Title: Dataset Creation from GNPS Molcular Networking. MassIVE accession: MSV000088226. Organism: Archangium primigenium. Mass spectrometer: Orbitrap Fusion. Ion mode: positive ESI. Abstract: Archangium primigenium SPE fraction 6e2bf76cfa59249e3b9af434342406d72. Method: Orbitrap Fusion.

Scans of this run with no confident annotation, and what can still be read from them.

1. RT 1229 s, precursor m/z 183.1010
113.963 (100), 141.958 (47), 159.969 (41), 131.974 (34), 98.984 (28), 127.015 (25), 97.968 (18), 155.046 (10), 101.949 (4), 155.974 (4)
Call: Reads as inorganic or metal-containing ion. This scan alone may not settle the call.

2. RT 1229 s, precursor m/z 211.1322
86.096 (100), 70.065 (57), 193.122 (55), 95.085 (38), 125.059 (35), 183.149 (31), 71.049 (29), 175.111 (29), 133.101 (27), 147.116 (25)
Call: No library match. Formula: undetermined. Neutral losses: H2O to 193.122, 2 H2O to 175.111, CH2O2 + H2O to 147.116. Small ions: 147.116 C11H15+, 133.101 C10H13+, 125.059 C7H9O2+, 95.085 C7H11+, 86.096 C5H12N+, 71.049 C4H7O+. Commonly read as 86.096 (leucine or isoleucine immonium), though other structures fit.

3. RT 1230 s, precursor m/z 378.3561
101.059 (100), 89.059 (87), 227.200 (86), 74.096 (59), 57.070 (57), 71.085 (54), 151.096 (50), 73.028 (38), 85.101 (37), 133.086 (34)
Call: Best ion formula, uncertain: C21H48NO4+.
Peak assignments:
57.070: C4H9+
71.085: C5H11+
73.028: C3H5O2+
85.101: C6H13+
101.059: C5H9O2+
151.096: C6H15O4+

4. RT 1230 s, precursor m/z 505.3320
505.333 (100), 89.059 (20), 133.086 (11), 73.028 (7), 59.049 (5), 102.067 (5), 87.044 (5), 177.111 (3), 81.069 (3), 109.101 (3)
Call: [M+Na]+ of C24H50O9; a weak lead is PPG (8), CC(O)COC(C)COC(C)COC(C)COC(C)COC(C)COC(C)COC(C)CO or something close to it. Another ion of the same compound would help confirm this.
Peak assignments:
59.049: C3H7O+
73.028: C3H5O2+
81.069: C6H9+
87.044: C4H7O2+
89.059: C4H9O2+
109.101: C8H13+
133.086: C6H13O3+
177.111: C8H17O4+
505.333: C24H50NaO9+ precursor

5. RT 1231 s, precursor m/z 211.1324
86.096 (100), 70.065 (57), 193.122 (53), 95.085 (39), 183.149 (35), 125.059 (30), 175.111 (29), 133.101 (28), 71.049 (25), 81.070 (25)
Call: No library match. Formula: undetermined. Neutral losses: H2O to 193.122, 2 H2O to 175.111. Small ions: 133.101 C10H13+, 125.059 C7H9O2+, 95.085 C7H11+, 86.096 C5H12N+, 81.070 C6H9+, 71.049 C4H7O+. Commonly read as 86.096 (leucine or isoleucine immonium), though other structures fit.

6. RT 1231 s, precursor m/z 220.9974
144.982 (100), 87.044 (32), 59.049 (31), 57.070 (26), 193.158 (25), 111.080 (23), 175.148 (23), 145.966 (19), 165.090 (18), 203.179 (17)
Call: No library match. Formula: undetermined. Neutral losses: C2H5NO2 to 145.966.

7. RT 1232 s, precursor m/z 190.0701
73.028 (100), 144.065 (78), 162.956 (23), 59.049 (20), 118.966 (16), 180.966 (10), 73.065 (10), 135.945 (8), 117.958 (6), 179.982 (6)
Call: Ion C7H12NO5+, likely [M+H]+ of C7H11NO5; structure open.
Peak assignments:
59.049: C3H7O+
73.028: C3H5O2+
73.065: C4H9O+
144.065: C6H10NO3+

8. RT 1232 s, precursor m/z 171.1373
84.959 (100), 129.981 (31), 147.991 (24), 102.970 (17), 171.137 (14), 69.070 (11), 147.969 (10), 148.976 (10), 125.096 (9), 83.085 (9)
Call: Ion C10H19O2+, likely [M+H]+ of C10H18O2; structure open. Some main peaks are unassigned, so the spectrum may be mixed.

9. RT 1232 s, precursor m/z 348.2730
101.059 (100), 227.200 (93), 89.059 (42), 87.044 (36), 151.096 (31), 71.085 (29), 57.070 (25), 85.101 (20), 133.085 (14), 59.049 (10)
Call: Best ion formula, uncertain: C18H38NO5+.
Peak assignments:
57.070: C4H9+
59.049: C3H7O+
71.085: C5H11+
85.101: C6H13+
87.044: C4H7O2+
101.059: C5H9O2+
151.096: C6H15O4+
227.200: C14H27O2+

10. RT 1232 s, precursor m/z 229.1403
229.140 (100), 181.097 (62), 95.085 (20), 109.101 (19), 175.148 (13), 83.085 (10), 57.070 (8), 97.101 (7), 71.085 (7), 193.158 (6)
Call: Composition C10H22NaO4+; not identified further. Another ion of the same compound would help confirm this.

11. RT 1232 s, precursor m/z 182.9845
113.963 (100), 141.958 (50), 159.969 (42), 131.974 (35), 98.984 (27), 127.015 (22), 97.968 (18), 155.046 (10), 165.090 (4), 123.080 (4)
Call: Probably not a sample metabolite as such: iron adduct ion, FeC5H7N2O2+.

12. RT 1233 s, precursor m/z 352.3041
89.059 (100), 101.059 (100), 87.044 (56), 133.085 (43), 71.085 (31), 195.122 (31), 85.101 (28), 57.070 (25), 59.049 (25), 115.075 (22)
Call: [M+NH4]+ of C18H38O5; a weak lead is 2-[2-[2-(2-decoxyethoxy)ethoxy]ethoxy]ethanol, CCCCCCCCCCOCCOCCOCCOCCO or something close to it. Class: Organooxygen compounds.
Peak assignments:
57.070: C4H9+
59.049: C3H7O+
71.085: C5H11+
85.101: C6H13+
87.044: C4H7O2+
101.059: C5H9O2+
115.075: C6H11O2+
195.122: C8H19O5+

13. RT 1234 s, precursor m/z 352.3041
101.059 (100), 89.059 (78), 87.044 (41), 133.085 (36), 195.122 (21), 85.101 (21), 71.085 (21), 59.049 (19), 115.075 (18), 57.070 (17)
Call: [M+NH4]+ of C18H38O5; a weak lead is 2-[2-[2-(2-decoxyethoxy)ethoxy]ethoxy]ethanol, CCCCCCCCCCOCCOCCOCCOCCO or something close to it. Class: Organooxygen compounds.
Peak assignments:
57.070: C4H9+
59.049: C3H7O+
71.085: C5H11+
85.101: C6H13+
87.044: C4H7O2+
101.059: C5H9O2+
115.075: C6H11O2+
195.122: C8H19O5+

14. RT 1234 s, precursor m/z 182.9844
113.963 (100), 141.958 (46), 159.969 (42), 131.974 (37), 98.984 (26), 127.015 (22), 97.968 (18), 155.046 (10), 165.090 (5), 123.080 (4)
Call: Probably not a sample metabolite as such: iron adduct ion, FeC5H7N2O2+.

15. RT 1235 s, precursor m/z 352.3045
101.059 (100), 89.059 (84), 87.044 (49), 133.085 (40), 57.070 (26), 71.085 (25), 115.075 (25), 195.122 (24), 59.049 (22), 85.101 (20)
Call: [M+NH4]+ of C18H38O5; a weak lead is 2-[2-[2-(2-decoxyethoxy)ethoxy]ethoxy]ethanol, CCCCCCCCCCOCCOCCOCCOCCO or something close to it. Class: Organooxygen compounds.
Peak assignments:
57.070: C4H9+
59.049: C3H7O+
71.085: C5H11+
85.101: C6H13+
87.044: C4H7O2+
101.059: C5H9O2+
115.075: C6H11O2+
195.122: C8H19O5+
